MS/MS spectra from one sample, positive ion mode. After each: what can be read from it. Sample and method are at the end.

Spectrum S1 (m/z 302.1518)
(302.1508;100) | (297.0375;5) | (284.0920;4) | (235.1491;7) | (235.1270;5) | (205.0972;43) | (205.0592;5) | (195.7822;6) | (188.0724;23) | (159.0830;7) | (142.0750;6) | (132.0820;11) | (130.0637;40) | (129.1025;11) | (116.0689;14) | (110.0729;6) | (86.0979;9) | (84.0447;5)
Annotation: C16H20N3O3+; most likely C16H19N3O3 as [M+H]+. No structure assigned. A better scan would help confirm this. Estimated probability 0.75. Retention time: 2.0 min.
Candidates for C16H19N3O3 [M+H]+, with the chance of each: 10% prolyltryptophan, O=C(O)C(Cc1c[nH]c2ccccc12)NC(=O)C1CCCN1 | 90% not listed
Annotated peaks: m/z 84.0447 C4H6NO+ | m/z 116.0689 C5H10NO2+ | m/z 129.1025 C6H13N2O+ | m/z 130.0637 C9H8N+ | m/z 132.0820 C9H10N+ | m/z 205.0592 C10H9N2O3+ (loss of C6H11N) | m/z 205.0972 C11H13N2O2+ (loss of C5H7NO) | m/z 302.1508 C16H20N3O3+ precursor

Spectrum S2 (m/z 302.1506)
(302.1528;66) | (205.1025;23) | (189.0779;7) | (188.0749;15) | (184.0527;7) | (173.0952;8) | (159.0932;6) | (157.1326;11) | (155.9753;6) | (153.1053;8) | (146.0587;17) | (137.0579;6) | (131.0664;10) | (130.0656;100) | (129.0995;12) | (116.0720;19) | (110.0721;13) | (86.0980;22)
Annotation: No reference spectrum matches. Candidate ion formulas, none certain: C14H25NO4P+ 0.23. By mass alone: 130.0656 C9H8N+. Possible markers: 130.0656 (indole methylene). Retention time: 2.1 min.

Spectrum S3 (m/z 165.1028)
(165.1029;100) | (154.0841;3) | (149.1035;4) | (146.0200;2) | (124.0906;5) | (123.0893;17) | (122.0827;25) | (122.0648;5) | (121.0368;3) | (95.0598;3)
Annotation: Composition C9H13N2O+; not identified further. A better scan would help confirm this. Retention time: 2.1 min.

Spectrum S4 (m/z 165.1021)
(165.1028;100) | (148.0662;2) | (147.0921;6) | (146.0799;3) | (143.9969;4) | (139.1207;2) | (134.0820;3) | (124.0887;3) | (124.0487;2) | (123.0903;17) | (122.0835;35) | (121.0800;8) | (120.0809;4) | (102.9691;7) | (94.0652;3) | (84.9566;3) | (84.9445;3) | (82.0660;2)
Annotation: C9H13N2O+; most likely C9H12N2O as [M+H]+. No structure assigned. Likely class: Diazines. A better scan would help confirm this. Estimated probability 0.91. Retention time: 2.1 min.
Annotated peaks: m/z 82.0660 C5H8N+ (loss of C4H5NO) | m/z 94.0652 C6H8N+ (loss of C3H5NO) | m/z 120.0809 C8H10N+ (loss of CH3NO) | m/z 123.0903 C7H11N2+ (loss of C2H2O) | m/z 147.0921 C9H11N2+ (loss of H2O) | m/z 165.1028 C9H13N2O+ precursor

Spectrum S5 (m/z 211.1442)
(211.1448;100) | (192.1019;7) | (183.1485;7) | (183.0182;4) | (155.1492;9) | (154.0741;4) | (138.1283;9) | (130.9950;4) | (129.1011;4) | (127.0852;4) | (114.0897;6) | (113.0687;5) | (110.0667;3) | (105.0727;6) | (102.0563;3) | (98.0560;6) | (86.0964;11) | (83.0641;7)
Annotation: [M+H]+ of C11H18N2O2; a weak lead is Cyclo(proline-leucine), CC(C)CC1NC(=O)C2CCCN2C1=O or something close to it. Retention time: 2.1 min.

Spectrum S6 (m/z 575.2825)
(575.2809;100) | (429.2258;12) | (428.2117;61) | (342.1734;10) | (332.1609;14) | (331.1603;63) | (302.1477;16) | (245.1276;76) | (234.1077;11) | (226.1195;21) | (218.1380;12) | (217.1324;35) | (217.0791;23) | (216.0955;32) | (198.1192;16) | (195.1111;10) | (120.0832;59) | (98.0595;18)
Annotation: Likely NC(=O)CCC(NC(=O)C1CCCN1C(=O)C1CCCN1C(=O)C(N)Cc1ccccc1)C(=O)NC(CO)C(=O)O or a close isomer (C27H38N6O8, [M+H]+). Likely class: Polypeptides. Estimated probability 0.72. Retention time: 2.1 min.
Candidates for C27H38N6O8 [M+H]+, with the chance of each: 72% NC(=O)CCC(NC(=O)C1CCCN1C(=O)C1CCCN1C(=O)C(N)Cc1ccccc1)C(=O)NC(CO)C(=O)O | 28% not listed
Annotated peaks: m/z 98.0595 C5H8NO+ | m/z 217.1324 C13H17N2O+ | m/z 234.1077 C8H16N3O5+ | m/z 245.1276 C14H17N2O2+ | m/z 331.1603 C13H23N4O6+ | m/z 428.2117 C18H30N5O7+ | m/z 575.2809 C27H39N6O8+ precursor

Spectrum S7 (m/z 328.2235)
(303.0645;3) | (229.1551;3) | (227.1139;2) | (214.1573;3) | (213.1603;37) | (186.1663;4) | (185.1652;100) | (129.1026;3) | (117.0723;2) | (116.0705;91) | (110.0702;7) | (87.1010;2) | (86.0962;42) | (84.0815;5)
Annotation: [M+H]+ of C16H29N3O4; a weak lead is Leu-Val-Pro, CC(C)CC(N)C(=O)NC(C(=O)N1CCCC1C(=O)O)C(C)C or something close to it. Likely class: Carboxylic acids and derivatives. Estimated probability 0.52. Retention time: 2.1 min.
Candidates for C16H29N3O4 [M+H]+, with the chance of each: 10% Ile-Val-Pro, CCC(C)C(N)C(=O)NC(C(=O)N1CCCC1C(=O)O)C(C)C | 8% Val-Ile-Pro, CCC(C)C(NC(=O)C(N)C(C)C)C(=O)N1CCCC1C(=O)O | 6% Leu-Val-Pro, CC(C)CC(N)C(=O)NC(C(=O)N1CCCC1C(=O)O)C(C)C | 4% Val-Leu-Pro, CC(C)CC(NC(=O)C(N)C(C)C)C(=O)N1CCCC1C(=O)O | 72% not listed
Annotated peaks: m/z 84.0815 C5H10N+ | m/z 86.0962 C5H12N+ | m/z 110.0702 C5H8N3+ | m/z 116.0705 C5H10NO2+ | m/z 185.1652 C10H21N2O+ | m/z 213.1603 C11H21N2O2+

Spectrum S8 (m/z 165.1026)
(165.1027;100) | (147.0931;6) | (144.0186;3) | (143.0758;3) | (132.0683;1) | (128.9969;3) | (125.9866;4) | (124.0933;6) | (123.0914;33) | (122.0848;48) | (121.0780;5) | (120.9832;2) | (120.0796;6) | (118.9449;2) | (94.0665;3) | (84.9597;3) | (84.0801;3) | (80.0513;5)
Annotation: C9H13N2O+; most likely C9H12N2O as [M+H]+. No structure assigned. Likely class: Diazines. A better scan would help confirm this. Estimated probability 0.91. Retention time: 2.1 min.
Annotated peaks: m/z 84.0801 C5H10N+ (loss of C4H3NO) | m/z 94.0665 C6H8N+ (loss of C3H5NO) | m/z 120.0796 C8H10N+ (loss of CH3NO) | m/z 123.0914 C7H11N2+ (loss of C2H2O) | m/z 165.1027 C9H13N2O+ precursor

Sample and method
Source given for the study: Escherichia coli
Mass spectrometer: maXis 4G
Study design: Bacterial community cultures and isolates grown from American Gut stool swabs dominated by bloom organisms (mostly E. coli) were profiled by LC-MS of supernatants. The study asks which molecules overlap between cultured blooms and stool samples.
Sample: material: culture supernatant; extract: solid-phase extraction, methanol eluate; medium: tryptic soy broth
Study: AMG Bloom Attack
Tags: bacteria, cultures, bloom
